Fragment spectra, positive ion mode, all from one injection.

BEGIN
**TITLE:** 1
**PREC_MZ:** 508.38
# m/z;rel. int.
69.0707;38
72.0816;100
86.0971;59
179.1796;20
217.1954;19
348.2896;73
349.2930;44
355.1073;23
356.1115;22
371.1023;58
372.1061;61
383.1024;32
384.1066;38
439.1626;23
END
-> No annotation. Eluted at 3345 s.

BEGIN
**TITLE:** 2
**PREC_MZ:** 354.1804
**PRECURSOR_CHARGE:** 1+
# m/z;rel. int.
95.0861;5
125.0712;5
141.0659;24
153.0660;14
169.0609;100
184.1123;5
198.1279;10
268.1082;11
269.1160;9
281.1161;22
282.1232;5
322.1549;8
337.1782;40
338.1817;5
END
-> Low-mass fragments fit 169.0609 C7H9N2O3+, 153.0660 C7H9N2O2+, 141.0659 C6H9N2O2+. Eluted at 3346 s.

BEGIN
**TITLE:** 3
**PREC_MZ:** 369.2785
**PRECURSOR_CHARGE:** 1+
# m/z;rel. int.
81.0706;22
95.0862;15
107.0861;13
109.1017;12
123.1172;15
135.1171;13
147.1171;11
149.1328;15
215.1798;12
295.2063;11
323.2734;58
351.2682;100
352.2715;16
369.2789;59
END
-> Low-mass fragments fit 149.1328 C11H17+, 147.1171 C11H15+, 135.1171 C10H15+, 123.1172 C9H15+, 109.1017 C8H13+, 107.0861 C8H11+, 95.0862 C7H11+. Eluted at 3383 s.

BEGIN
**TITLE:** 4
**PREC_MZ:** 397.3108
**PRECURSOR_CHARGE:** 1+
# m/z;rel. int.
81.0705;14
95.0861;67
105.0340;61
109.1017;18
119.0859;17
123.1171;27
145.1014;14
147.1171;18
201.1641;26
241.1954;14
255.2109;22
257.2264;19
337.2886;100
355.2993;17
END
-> Low-mass fragments fit 147.1171 C11H15+, 145.1014 C11H13+, 123.1171 C9H15+, 119.0859 C9H11+, 109.1017 C8H13+, 95.0861 C7H11+, 81.0705 C6H9+. Eluted at 3385 s.

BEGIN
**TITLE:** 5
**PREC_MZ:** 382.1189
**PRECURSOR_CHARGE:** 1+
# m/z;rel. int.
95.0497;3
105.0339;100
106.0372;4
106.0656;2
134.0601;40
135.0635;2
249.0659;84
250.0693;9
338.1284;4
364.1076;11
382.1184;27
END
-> No annotation. Eluted at 3344 s.

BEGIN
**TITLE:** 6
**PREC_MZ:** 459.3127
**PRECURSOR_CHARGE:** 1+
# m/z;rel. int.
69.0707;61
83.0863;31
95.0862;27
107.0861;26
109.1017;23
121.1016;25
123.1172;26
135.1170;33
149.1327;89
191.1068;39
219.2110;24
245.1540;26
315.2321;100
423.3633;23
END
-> Low-mass fragments fit 149.1327 C11H17+, 135.1170 C10H15+, 123.1172 C9H15+, 121.1016 C9H13+, 109.1017 C8H13+, 107.0861 C8H11+, 95.0862 C7H11+. Eluted at 3376 s.

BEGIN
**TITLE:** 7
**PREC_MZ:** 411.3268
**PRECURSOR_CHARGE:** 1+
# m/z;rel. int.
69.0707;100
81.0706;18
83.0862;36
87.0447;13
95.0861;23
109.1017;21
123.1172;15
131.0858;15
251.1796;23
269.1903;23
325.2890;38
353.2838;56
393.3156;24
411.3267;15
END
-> Low-mass fragments fit 131.0858 C10H11+, 123.1172 C9H15+, 109.1017 C8H13+, 95.0861 C7H11+, 87.0447 C4H7O2+. Eluted at 3345 s.

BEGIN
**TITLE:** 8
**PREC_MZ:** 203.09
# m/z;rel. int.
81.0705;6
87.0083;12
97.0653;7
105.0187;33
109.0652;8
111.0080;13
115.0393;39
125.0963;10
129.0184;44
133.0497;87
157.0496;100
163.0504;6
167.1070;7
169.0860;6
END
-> Low-mass fragments fit 157.0496 C7H9O4+, 133.0497 C5H9O4+, 129.0184 C5H5O4+, 125.0963 C8H13O+, 115.0393 C5H7O3+, 109.0652 C7H9O+, 105.0187 C3H5O4+, 97.0653 C6H9O+. Eluted at 3350 s.

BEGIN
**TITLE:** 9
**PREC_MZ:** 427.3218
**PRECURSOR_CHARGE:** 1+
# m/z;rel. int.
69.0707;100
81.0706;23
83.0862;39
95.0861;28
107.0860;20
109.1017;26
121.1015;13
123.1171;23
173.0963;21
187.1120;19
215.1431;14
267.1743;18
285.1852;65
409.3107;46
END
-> Low-mass fragments fit 123.1171 C9H15+, 121.1015 C9H13+, 109.1017 C8H13+, 107.0860 C8H11+, 95.0861 C7H11+. Eluted at 3379 s.

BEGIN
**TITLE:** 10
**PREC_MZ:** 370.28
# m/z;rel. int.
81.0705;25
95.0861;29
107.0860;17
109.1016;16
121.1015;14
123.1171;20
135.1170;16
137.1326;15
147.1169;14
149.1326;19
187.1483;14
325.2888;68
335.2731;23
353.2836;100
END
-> Low-mass fragments fit 149.1326 C11H17+, 147.1169 C11H15+, 137.1326 C10H17+, 135.1170 C10H15+, 123.1171 C9H15+, 121.1015 C9H13+, 109.1016 C8H13+, 107.0860 C8H11+, 95.0861 C7H11+. Eluted at 3343 s.

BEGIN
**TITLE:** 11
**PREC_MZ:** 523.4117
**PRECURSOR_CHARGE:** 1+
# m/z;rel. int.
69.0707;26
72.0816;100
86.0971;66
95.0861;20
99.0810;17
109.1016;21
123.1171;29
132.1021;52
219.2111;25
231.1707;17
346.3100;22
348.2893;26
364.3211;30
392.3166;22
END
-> Low-mass fragments fit 132.1021 C6H14NO2+, 123.1171 C9H15+, 109.1016 C8H13+, 99.0810 C6H11O+, 95.0861 C7H11+. Eluted at 3353 s.

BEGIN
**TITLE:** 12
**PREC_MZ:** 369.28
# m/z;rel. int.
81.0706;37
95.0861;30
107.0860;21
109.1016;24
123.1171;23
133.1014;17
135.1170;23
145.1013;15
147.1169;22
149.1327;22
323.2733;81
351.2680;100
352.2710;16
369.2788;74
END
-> Low-mass fragments fit 149.1327 C11H17+, 147.1169 C11H15+, 145.1013 C11H13+, 135.1170 C10H15+, 133.1014 C10H13+, 123.1171 C9H15+, 109.1016 C8H13+, 107.0860 C8H11+, 95.0861 C7H11+. Eluted at 3343 s.

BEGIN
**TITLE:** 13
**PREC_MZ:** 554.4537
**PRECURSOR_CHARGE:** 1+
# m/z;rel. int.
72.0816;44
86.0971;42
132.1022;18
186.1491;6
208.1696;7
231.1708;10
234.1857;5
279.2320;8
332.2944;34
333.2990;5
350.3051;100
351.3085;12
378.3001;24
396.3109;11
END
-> Low-mass fragments fit 132.1022 C6H14NO2+, 86.0971 C5H12N+. Commonly read as 86.0971 (leucine or isoleucine immonium), though other structures fit. Eluted at 3361 s.

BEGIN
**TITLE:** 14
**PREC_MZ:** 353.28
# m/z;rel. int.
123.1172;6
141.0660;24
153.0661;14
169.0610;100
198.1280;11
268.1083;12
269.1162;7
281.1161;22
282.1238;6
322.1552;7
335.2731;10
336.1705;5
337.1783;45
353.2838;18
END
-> Low-mass fragments fit 169.0610 C7H9N2O3+, 153.0661 C7H9N2O2+, 141.0660 C6H9N2O2+, 123.1172 C9H15+. Eluted at 3378 s.

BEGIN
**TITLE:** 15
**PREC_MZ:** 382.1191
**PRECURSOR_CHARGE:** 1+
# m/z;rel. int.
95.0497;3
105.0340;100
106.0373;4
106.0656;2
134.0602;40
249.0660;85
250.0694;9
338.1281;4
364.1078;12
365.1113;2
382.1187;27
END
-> Not annotated. Eluted at 3384 s.

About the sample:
Sample origin: Aspergillus terreus
MS platform: Q Exactive
Data set: FAC-MS A terreus
